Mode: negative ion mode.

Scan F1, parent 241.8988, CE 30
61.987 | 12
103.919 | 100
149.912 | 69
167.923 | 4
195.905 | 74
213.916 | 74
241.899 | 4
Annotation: Likely inorganic or metal-containing ion. Confidence 0.80. RT = 3.4 min

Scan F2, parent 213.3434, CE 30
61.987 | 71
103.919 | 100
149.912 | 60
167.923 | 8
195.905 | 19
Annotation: Likely inorganic or metal-containing ion. Confidence 0.80. RT = 3.4 min

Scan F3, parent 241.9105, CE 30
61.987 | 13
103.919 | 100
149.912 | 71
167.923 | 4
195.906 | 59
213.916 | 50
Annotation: Likely inorganic or metal-containing ion. Confidence 0.80. The spectrum may be mixed. RT = 3.4 min

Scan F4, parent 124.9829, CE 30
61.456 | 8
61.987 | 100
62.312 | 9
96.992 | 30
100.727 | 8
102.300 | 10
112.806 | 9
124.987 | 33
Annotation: Likely inorganic or metal-containing ion. A better scan would help confirm this. Confidence 0.78. RT = 3.4 min

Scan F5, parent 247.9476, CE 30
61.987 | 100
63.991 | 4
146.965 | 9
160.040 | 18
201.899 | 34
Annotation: Likely inorganic or metal-containing ion. Confidence 0.80. RT = 3.5 min

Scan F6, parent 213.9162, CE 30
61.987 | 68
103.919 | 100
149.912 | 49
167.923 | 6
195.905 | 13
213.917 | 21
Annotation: Likely inorganic or metal-containing ion. Confidence 0.80. RT = 3.5 min

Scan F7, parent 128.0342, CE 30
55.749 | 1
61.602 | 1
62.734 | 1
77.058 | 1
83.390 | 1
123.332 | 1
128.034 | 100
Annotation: Best ion formula, uncertain: C5H6NO3-. A better scan would help confirm this. RT = 3.5 min

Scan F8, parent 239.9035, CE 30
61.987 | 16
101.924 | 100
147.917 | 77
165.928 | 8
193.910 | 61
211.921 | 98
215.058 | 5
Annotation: Likely inorganic or metal-containing ion. Confidence 0.80. RT = 3.5 min

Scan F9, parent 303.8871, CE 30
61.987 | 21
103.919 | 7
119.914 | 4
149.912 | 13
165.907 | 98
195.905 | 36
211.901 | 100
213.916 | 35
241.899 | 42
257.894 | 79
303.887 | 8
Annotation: Likely inorganic or metal-containing ion. Confidence 0.80. RT = 3.5 min

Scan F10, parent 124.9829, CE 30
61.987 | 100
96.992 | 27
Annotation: Likely inorganic or metal-containing ion. A better scan would help confirm this. Confidence 0.78. RT = 3.5 min

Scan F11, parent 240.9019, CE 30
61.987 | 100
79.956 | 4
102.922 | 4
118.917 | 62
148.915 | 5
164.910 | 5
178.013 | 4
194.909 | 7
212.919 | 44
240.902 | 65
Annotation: Likely inorganic or metal-containing ion. Confidence 0.80. RT = 3.5 min

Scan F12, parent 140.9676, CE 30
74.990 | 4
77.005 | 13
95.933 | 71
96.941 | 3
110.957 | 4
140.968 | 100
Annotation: Likely inorganic or metal-containing ion. Confidence 0.80. RT = 3.5 min

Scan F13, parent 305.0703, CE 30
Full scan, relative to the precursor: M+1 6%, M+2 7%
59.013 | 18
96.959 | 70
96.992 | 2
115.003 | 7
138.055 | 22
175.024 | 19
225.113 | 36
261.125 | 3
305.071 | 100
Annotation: C12H17O7S-; most likely C12H18O7S as [M-H]-. No structure assigned. Confidence 0.86. RT = 3.5 min.
Assigned peaks: 305.071 precursor | 225.113 C12H17O4- loss of SO3 | 175.024 C6H7O6- | 115.003 C4H3O4- | 96.959 HO4S- | 59.013 C2H3O2-
Ranked candidates for C12H18O7S [M-H]-: 9% Sulfo jasmonate, O=C(O)CC1CCC(=O)C1CC=CCCOS(=O)(=O)O | 5% CC(C=CCC1C(=O)CCC1CC(=O)O)OS(=O)(=O)O | 86% something else

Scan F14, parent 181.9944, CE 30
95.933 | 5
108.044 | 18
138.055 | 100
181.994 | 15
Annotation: Best ion formula, uncertain: C4H8NO3S2-. Much of the strong signal is not assigned to this ion. The spectrum may be mixed. RT = 3.5 min

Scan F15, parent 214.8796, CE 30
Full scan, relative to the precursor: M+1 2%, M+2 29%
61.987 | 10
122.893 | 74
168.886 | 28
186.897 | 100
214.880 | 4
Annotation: Likely inorganic or metal-containing ion. Confidence 0.80. RT = 3.5 min

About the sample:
Source: Arabidopsis thaliana
MS platform: Thermo Q Exactive HF hybrid Orbitrap
Sample: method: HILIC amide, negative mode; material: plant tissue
Dataset: Arabidopsis Nit1 knockout metabolomics
